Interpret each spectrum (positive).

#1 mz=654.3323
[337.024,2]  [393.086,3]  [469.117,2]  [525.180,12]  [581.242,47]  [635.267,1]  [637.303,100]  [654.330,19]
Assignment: Tentatively CC(C)(C)c1ccc(OP2(=O)OCC3(CO2)COP(=O)(Oc2ccc(C(C)(C)C)cc2C(C)(C)C)OC3)c(C(C)(C)C)c1 (C33H50O8P2, [M+NH4]+). Estimated probability 0.63. Eluted at 2.8 min.
Structure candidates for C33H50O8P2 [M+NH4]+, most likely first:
- CC(C)(C)c1ccc(OP2(=O)OCC3(CO2)COP(=O)(Oc2ccc(C(C)(C)C)cc2C(C)(C)C)OC3)c(C(C)(C)C)c1 0.63
- none of these 0.37
Peaks:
- 654.330: C33H54NO8P2+ precursor
- 637.303: C33H51O8P2+ (NH3 lost)
- 581.242: C29H43O8P2+ (C4H11N lost)
- 525.180: C25H35O8P2+ (C8H19N lost)

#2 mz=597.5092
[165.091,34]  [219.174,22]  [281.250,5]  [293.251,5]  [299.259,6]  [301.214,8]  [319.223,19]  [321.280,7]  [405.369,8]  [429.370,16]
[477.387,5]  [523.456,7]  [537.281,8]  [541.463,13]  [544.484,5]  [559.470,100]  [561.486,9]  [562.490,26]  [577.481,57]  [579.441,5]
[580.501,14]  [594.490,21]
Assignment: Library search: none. Candidate ion formulas, none certain: C36H69O6+, score 0.89. If right, neutral C36H68O6, [M+H]+. If C36H69O6+: main product ions: 561.486 C36H65O4+, 321.280 C21H37O2+, 299.259 C18H35O3+, 219.174 C15H23O+, 165.091 C10H13O2+. Eluted at 3.1 min.

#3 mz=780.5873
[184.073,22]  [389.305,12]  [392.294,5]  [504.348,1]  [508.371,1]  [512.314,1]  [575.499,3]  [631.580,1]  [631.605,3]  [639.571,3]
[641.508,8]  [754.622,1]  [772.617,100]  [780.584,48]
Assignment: Composition C45H83NO7P+; not identified further. Much of the strong signal is not assigned to this ion. Eluted at 7.8 min.

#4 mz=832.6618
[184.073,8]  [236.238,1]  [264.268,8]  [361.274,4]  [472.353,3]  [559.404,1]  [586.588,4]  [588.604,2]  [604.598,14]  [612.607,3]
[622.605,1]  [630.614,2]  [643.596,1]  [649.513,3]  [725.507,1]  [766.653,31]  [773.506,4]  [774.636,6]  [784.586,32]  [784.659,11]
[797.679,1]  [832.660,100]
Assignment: Composition C48H91NNaO8+; not identified further. Likely class: Sphingolipids. Another ion of the same compound would help confirm this. Estimated probability 0.98. Eluted at 8.0 min.
Peaks:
- 832.660: C48H91NNaO8+ precursor
- 630.614: C40H81NNaO2+
- 604.598: C38H79NNaO2+
- 588.604: C38H79NNaO+
- 586.588: C38H77NNaO+
- 236.238: C16H30N+

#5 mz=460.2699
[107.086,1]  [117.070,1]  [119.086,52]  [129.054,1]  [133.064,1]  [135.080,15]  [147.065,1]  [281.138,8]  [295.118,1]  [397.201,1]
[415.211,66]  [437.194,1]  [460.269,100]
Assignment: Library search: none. Candidate ion formulas, none certain: C26H38NO6+, score 0.33. By mass alone: 119.086 C9H11+. Eluted at 0.6 min.

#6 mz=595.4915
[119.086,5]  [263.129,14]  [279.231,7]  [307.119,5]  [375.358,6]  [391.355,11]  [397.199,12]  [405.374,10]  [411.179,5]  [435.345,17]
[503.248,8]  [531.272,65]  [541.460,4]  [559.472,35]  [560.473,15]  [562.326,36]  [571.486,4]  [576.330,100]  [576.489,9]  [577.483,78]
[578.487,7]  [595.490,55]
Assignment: Tentative composition C36H67O6+. Eluted at 2.3 min.

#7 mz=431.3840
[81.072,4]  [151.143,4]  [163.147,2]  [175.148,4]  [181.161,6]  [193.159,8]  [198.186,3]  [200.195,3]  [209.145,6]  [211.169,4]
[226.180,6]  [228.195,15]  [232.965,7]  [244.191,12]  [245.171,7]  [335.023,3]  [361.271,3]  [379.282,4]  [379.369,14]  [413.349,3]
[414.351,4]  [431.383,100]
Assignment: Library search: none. Candidate ion formulas, none certain: C24H51N2O4+, score 0.15. Eluted at 3.4 min.

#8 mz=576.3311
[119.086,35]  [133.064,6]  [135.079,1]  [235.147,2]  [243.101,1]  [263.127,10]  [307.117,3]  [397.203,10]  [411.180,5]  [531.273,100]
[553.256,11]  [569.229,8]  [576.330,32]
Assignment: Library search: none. Candidate ion formulas, none certain: C35H46NO6+, score 0.23. Mass differences fit C2H7N to 531.273. By mass alone: 119.086 C9H11+. Eluted at 3.1 min.

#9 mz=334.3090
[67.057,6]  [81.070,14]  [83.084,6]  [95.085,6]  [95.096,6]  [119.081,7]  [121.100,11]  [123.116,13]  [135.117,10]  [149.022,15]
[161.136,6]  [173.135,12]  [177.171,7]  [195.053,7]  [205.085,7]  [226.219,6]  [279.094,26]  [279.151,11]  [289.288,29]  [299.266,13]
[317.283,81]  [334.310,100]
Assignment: Tentative composition C22H40NO+. Estimated probability 0.90. Eluted at 3.5 min.
Peaks:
- 334.310: C22H40NO+ precursor
- 317.283: C22H37O+ (NH3 lost)
- 289.288: C21H37+ (CH3NO lost)
- 135.117: C10H15+ (C12H25NO lost)
- 123.116: C9H15+
- 121.100: C9H13+
- 81.070: C6H9+

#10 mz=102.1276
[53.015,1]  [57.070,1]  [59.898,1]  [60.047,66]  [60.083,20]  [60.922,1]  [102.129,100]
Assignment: Tentative composition C6H16N+. Eluted at 5.3 min.

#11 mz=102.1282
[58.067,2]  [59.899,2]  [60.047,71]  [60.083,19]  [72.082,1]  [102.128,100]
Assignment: Tentative composition C6H16N+. Eluted at 8.0 min.

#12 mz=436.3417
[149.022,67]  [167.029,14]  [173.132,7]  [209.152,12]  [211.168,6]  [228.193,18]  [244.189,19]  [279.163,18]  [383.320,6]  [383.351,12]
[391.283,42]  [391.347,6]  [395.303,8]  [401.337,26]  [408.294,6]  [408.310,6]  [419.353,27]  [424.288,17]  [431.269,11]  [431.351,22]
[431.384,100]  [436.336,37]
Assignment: Tentative composition C26H46NO4+. Much of the strong signal is not assigned to this ion. Eluted at 3.1 min.

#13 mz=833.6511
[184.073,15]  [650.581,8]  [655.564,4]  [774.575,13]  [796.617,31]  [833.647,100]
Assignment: Composition C47H91N2NaO6P+; not identified further. Estimated probability 0.95. Eluted at 7.4 min.
Peaks:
- 833.647: C47H91N2NaO6P+ precursor
- 774.575: C44H82NNaO6P+ (C3H9N lost)

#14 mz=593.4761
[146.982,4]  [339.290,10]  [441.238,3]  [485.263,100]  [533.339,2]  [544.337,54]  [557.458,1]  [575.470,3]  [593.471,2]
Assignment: Tentative composition C36H65O6+. Much of the strong signal is not assigned to this ion. Eluted at 1.9 min.

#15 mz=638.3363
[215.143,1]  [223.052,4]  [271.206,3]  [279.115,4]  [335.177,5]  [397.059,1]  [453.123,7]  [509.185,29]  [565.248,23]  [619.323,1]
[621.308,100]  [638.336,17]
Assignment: Tentative composition C33H54NO7P2+. Estimated probability 0.59. Eluted at 4.9 min.
Structure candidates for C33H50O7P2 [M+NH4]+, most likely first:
- CC(C)(C)c1ccc(OP2OCC3(CO2)COP(=O)(Oc2ccc(C(C)(C)C)cc2C(C)(C)C)OC3)c(C(C)(C)C)c1 0.39
- none of these 0.61
Peaks:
- 638.336: C33H54NO7P2+ precursor
- 621.308: C33H51O7P2+ (NH3 lost)
- 565.248: C29H43O7P2+ (C4H11N lost)
- 509.185: C25H35O7P2+ (C8H19N lost)
- 453.123: C21H27O7P2+ (C12H27N lost)
- 335.177: C19H28O3P+
- 279.115: C15H20O3P+

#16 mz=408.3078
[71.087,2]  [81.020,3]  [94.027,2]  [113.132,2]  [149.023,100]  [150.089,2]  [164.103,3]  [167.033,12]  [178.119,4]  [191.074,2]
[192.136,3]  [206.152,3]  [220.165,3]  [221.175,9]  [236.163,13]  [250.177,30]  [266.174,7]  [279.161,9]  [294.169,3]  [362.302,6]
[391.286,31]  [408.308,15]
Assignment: Likely formula C24H38O4 ([M+NH4]+, ion C24H42NO4+). Estimated probability 0.86. Eluted at 3.4 min.
Structure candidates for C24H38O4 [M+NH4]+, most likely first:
- Bis(2-ethylhexyl) terephthalate, CCCCC(CC)COC(=O)c1ccc(C(=O)OCC(CC)CCCC)cc1 0.30
- bis(2-ethylhexyl) benzene-1,3-dicarboxylate, CCCCC(CC)COC(=O)c1cccc(C(=O)OCC(CC)CCCC)c1 0.09
- dioctyl benzene-1,4-dicarboxylate, CCCCCCCCOC(=O)c1ccc(C(=O)OCCCCCCCC)cc1 0.06
- bis(6-methylheptyl) benzene-1,3-dicarboxylate, CC(C)CCCCCOC(=O)c1cccc(C(=O)OCCCCCC(C)C)c1 0.04
- dioctyl benzene-1,3-dicarboxylate, CCCCCCCCOC(=O)c1cccc(C(=O)OCCCCCCCC)c1 0.04
- none of these 0.47
Peaks:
- 408.308: C24H42NO4+ precursor
- 391.286: C24H39O4+ (NH3 lost)
- 279.161: C16H23O4+ (C8H19N lost)
- 266.174: C15H24NO3+ (C9H18O lost)
- 221.175: C11H25O4+ (C13H17N lost)
- 167.033: C8H7O4+
- 149.023: C8H5O3+

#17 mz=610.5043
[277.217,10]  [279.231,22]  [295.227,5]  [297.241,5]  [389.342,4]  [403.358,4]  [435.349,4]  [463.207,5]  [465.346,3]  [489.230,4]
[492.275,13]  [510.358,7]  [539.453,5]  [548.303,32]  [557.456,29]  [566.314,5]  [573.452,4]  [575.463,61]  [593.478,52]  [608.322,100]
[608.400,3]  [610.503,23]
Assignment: Tentative composition C36H68NO6+. This scan alone may not settle the call. Eluted at 2.0 min.

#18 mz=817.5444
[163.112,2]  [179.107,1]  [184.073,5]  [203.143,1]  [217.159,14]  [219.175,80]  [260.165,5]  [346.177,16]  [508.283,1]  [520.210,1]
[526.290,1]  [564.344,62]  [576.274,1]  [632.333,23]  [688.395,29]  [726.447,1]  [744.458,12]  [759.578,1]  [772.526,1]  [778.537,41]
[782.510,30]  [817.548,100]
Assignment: Likely formula C48H69N3O7 ([M+NH4]+, ion C48H73N4O7+). Likely class: Benzene and substituted derivatives. Estimated probability 0.73. Eluted at 5.4 min.
Structure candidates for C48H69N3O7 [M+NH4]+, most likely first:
- CC(C)(C)c1cc(Cn2c(=O)n(Cc3cc(C(C)(C)C)c(O)c(C(C)(C)C)c3)c(=O)n(C(O)c3cc(C(C)(C)C)c(O)c(C(C)(C)C)c3)c2=O)cc(C(C)(C)C)c1O (in silico) 0.12
- CC(C)(C)c1cc(Cn2c(=O)n(Cc3cc(C(C)(C)C)c(O)c(C(C)(C)C)c3)c(=O)n(Cc3cc(C(C)(C)C)c(O)c(C(C)(C)CO)c3)c2=O)cc(C(C)(C)C)c1O (in silico) 0.04
- none of these 0.84
Peaks:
- 817.548: C48H73N4O7+ precursor
- 782.510: C48H68N3O6+ (H2O + NH3 lost)
- 778.537: C46H72N3O7+ (C2HN lost)
- 744.458: C44H62N3O7+ (C4H11N lost)
- 688.395: C40H54N3O7+ (C8H19N lost)
- 632.333: C36H46N3O7+ (C12H27N lost)
- 564.344: C33H46N3O5+
- 346.177: C18H24N3O4+
- 260.165: C16H22NO2+
- 219.175: C15H23O+
- 217.159: C15H21O+

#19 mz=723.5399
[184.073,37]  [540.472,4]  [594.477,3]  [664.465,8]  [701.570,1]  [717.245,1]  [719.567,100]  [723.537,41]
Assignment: Tentative composition C41H76N2O6P+. Much of the strong signal is not assigned to this ion. Eluted at 5.6 min.

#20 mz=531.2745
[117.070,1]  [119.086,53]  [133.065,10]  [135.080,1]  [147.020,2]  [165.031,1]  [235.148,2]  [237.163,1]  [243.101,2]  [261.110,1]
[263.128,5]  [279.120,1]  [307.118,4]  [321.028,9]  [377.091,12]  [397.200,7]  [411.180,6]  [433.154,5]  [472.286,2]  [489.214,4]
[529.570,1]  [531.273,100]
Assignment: Tentative composition C33H39O6+. Another ion of the same compound would help confirm this. Estimated probability 0.74. Eluted at 2.1 min.
Peaks:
- 531.273: C33H39O6+ precursor
- 411.180: C24H27O6+ (C9H12 lost)
- 397.200: C24H29O5+ (C9H10O lost)
- 307.118: C16H19O6+
- 263.128: C15H19O4+
- 235.148: C18H19+
- 133.065: C9H9O+
- 119.086: C9H11+

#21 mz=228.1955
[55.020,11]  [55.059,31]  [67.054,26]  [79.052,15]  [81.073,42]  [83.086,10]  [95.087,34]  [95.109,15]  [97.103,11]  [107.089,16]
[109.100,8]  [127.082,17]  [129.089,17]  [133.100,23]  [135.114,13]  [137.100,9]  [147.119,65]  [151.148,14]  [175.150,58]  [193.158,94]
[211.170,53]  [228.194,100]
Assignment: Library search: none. No confident formula. Mass differences fit NH3 to 211.170. By mass alone: 151.148 C11H19+, 83.086 C6H11+, 67.054 C5H7+. Eluted at 3.1 min.

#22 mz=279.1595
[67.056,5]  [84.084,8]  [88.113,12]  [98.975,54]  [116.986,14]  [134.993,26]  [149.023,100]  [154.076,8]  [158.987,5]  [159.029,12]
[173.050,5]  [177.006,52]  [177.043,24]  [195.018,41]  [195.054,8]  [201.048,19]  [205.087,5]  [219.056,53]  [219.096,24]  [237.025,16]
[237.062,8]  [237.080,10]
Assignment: Likely formula C16H22O4 ([M+H]+, ion C16H23O4+). Much of the strong signal is not assigned to this ion. Eluted at 3.8 min.

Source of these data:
Run details: run type: pooled QC
Data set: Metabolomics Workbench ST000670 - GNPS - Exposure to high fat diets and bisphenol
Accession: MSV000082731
